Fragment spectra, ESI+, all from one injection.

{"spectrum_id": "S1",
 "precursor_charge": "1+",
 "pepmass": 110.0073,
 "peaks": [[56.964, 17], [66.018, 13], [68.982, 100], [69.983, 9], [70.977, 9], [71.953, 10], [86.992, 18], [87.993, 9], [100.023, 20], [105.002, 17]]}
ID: Likely magnesium adduct ion: MgC3H4NO2+. A better scan would help confirm this. RT 114 s.

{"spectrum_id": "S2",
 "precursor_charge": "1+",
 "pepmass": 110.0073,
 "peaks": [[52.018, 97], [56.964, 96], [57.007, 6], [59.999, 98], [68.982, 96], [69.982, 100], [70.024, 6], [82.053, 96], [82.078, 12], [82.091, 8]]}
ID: Reads as inorganic or metal-containing ion. A better scan would help confirm this. RT 114 s.

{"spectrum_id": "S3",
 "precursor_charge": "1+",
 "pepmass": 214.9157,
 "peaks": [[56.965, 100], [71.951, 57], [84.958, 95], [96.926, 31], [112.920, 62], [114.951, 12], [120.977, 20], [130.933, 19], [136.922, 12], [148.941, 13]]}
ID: Reads as inorganic or metal-containing ion. RT 113 s.

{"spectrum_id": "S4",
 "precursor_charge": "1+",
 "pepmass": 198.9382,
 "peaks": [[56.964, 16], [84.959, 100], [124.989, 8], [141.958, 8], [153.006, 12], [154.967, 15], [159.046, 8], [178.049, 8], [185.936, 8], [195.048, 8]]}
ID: Reads as inorganic or metal-containing ion. A better scan would help confirm this. RT 120 s.

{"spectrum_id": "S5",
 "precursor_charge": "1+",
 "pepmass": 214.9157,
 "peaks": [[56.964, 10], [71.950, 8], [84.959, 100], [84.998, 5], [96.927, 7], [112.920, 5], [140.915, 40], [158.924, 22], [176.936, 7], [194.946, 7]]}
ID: Reads as inorganic or metal-containing ion. RT 113 s.

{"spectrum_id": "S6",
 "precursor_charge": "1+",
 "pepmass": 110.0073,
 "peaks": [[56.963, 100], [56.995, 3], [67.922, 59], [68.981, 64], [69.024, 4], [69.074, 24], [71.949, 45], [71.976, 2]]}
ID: Reads as inorganic or metal-containing ion. RT 116 s.

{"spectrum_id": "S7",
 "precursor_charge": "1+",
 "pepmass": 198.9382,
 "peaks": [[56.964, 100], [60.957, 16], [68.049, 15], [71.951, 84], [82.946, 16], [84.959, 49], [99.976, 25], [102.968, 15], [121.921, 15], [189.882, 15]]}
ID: Reads as inorganic or metal-containing ion. RT 120 s.

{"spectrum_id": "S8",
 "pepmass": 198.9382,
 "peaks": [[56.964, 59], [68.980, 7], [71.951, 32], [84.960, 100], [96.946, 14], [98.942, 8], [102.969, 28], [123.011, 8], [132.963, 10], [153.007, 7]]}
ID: Reads as inorganic or metal-containing ion. RT 114 s.

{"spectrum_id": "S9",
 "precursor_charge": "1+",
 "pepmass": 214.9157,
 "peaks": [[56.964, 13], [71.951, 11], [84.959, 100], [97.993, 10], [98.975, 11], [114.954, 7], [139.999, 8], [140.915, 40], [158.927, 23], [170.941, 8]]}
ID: Reads as inorganic or metal-containing ion. RT 117 s.

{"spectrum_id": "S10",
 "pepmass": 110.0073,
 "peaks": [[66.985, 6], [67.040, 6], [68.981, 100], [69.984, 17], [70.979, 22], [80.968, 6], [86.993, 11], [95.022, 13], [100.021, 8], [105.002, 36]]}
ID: Likely magnesium adduct ion: MgC3H4NO2+. A better scan would help confirm this. RT 120 s.

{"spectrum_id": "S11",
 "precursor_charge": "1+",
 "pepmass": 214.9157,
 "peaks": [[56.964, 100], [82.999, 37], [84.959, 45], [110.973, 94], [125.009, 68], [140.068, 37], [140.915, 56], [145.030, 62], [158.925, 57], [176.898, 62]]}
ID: Reads as inorganic or metal-containing ion. A better scan would help confirm this. RT 121 s.

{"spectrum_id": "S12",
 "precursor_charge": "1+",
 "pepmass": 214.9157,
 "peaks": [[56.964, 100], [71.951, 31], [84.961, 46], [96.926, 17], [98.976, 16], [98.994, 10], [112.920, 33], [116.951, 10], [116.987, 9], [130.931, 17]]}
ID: Reads as inorganic or metal-containing ion. A better scan would help confirm this. RT 117 s.

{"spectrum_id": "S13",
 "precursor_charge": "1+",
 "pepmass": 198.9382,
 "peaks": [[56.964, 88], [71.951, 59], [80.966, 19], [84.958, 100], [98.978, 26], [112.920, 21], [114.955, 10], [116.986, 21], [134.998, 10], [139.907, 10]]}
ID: Reads as inorganic or metal-containing ion. RT 117 s.

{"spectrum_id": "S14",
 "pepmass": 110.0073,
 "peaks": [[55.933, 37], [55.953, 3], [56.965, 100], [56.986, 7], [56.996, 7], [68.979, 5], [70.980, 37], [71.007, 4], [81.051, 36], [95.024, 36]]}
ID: Reads as inorganic or metal-containing ion. A better scan would help confirm this. RT 120 s.

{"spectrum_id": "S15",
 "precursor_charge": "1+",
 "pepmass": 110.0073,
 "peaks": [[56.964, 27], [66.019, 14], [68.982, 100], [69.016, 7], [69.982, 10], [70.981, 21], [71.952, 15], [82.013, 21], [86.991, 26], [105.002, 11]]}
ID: Likely magnesium adduct ion: MgC3H4NO2+. A better scan would help confirm this. RT 116 s.

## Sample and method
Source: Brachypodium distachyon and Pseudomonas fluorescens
Acquired on: 6520 Quadrupole Time-of-Flight LC/MS
Preparation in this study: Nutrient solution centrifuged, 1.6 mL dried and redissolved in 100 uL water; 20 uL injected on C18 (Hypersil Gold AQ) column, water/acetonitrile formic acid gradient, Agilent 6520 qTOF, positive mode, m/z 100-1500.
Material: plant growth solution
Strain: Bd21 and SBW25
Project: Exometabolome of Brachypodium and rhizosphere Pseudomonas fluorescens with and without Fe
